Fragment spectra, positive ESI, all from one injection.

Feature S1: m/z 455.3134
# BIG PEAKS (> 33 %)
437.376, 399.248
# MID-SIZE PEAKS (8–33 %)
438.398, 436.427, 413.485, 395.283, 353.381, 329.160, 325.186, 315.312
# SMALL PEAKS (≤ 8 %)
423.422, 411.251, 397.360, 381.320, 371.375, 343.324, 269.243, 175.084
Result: Tentative composition C27H44NaO4+. A better scan would help confirm this. Observed at 42.9 min.

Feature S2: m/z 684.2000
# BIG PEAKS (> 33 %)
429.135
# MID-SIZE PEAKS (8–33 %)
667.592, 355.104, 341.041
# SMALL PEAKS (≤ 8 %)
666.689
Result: Likely siloxane background ion. A better scan would help confirm this. Observed at 44.4 min.

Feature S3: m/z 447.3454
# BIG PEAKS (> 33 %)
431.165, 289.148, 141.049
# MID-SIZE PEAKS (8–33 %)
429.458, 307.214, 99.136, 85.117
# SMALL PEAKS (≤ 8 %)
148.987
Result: Tentative composition C28H47O4+. A better scan would help confirm this. Some main peaks are unassigned, so the spectrum may be mixed. Observed at 49.4 min.

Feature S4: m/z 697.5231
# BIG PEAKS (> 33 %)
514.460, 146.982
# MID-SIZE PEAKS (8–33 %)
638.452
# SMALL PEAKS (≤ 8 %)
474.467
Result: Probably SM 32:1;O2, C37H75N2O6P, as [M+Na]+. A better scan would help confirm this. Observed at 44.4 min.
Annotated peaks: m/z 146.982 C2H5NaO4P+ | m/z 638.452 C34H66NNaO6P+

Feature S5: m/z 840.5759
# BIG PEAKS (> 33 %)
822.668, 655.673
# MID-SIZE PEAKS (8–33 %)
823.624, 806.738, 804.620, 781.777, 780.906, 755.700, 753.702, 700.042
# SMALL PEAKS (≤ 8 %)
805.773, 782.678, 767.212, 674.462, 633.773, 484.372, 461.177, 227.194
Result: Tentative composition C46H83NO10P+. Some main peaks are unassigned, so the spectrum may be mixed. Observed at 39.6 min.

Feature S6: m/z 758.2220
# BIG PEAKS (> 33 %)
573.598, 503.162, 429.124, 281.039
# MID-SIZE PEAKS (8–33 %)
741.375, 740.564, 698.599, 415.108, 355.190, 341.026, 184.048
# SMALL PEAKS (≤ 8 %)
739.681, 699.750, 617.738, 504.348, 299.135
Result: Likely siloxane background ion. A better scan would help confirm this. Observed at 42.8 min.

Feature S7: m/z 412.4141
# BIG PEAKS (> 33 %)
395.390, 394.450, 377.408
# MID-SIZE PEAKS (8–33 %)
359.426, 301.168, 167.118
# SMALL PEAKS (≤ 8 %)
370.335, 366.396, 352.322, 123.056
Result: Tentative composition C26H54NO2+. A better scan would help confirm this. Some main peaks are unassigned, so the spectrum may be mixed. Observed at 45.6 min.

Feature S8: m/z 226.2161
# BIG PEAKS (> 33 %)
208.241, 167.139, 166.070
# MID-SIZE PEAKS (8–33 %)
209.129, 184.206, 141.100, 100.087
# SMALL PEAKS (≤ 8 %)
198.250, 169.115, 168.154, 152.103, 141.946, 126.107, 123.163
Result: Tentative composition C14H28NO+. A better scan would help confirm this. Some main peaks are unassigned, so the spectrum may be mixed. Observed at 42.2 min.

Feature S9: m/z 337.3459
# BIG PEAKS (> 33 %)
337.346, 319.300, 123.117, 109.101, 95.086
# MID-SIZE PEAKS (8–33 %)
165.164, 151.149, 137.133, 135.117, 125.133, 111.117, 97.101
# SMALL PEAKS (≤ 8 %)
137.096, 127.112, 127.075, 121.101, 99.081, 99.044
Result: Ion C23H45O+, likely [M+H]+ of C23H44O; structure open. Observed at 34.2 min.
Structure candidates for C23H44O [M+H]+, most likely first: 9% tricos-14-en-6-one, CCCCCCCCC=CCCCCCCCC(=O)CCCCC | 4% tricos-14-en-2-one, CCCCCCCCC=CCCCCCCCCCCCC(C)=O | 87% something else
Annotated peaks: m/z 95.086 C7H11+ | m/z 97.101 C7H13+ | m/z 99.081 C6H11O+ | m/z 109.101 C8H13+ | m/z 111.117 C8H15+ | m/z 121.101 C9H13+ | m/z 123.117 C9H15+ | m/z 125.133 C9H17+ | m/z 127.112 C8H15O+ | m/z 135.117 C10H15+ | m/z 137.133 C10H17+ | m/z 151.149 C11H19+ | m/z 165.164 C12H21+ | m/z 337.346 C23H45O+ (precursor)

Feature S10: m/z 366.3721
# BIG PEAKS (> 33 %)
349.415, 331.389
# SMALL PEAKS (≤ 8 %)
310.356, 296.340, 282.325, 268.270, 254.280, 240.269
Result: Ion formula C24H48NO+; adduct and structure open. A better scan would help confirm this. Some main peaks are unassigned, so the spectrum may be mixed. Observed at 46.7 min.

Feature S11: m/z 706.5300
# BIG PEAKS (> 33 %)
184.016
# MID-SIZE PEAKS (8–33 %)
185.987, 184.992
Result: Candidate ion formulas, none certain: C38H78NO6P2+, score 0.23. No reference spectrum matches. Observed at 48.0 min.

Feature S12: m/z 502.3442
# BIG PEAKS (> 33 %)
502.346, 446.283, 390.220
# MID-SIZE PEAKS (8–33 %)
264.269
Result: Precursor loses C4H8 to 446.283. Candidate ion formulas, none certain: C32H44N3O2+, score 0.18. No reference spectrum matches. Observed at 40.6 min.

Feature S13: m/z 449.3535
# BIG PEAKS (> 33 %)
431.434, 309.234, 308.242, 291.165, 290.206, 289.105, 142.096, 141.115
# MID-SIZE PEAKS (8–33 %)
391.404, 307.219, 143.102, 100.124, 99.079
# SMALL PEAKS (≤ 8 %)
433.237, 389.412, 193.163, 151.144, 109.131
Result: Candidate ion formulas, none certain: C30H45N2O+, score 0.13. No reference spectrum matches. Observed at 45.3 min.

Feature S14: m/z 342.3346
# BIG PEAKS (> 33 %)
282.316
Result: Tentative composition C21H44NO2+. Observed at 46.8 min.
Structure candidates for C21H43NO2 [M+H]+, most likely first: 20% 3-(octadecylamino)propanoic acid, CCCCCCCCCCCCCCCCCCNCCC(=O)O | 80% something else
Annotated peaks: m/z 282.316 C19H40N+

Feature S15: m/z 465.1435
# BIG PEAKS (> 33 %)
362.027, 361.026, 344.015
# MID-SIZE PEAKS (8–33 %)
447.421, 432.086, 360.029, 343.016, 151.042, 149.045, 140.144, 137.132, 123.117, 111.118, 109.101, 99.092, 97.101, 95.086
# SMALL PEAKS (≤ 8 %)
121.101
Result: By mass alone: 140.144 C9H18N+, 123.117 C9H15+, 111.118 C8H15+, 109.101 C8H13+, 99.092 C5H11N2+, 97.101 C7H13+, 95.086 C7H11+. Formula: undetermined. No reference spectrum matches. Observed at 49.5 min.

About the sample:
Source: Homo sapiens
Instrument: LTQ Orbitrap Velos
Treatment: mock infection (control)
Method: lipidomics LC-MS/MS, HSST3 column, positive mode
Time: 24 h
Material: primary lung fibroblasts
Data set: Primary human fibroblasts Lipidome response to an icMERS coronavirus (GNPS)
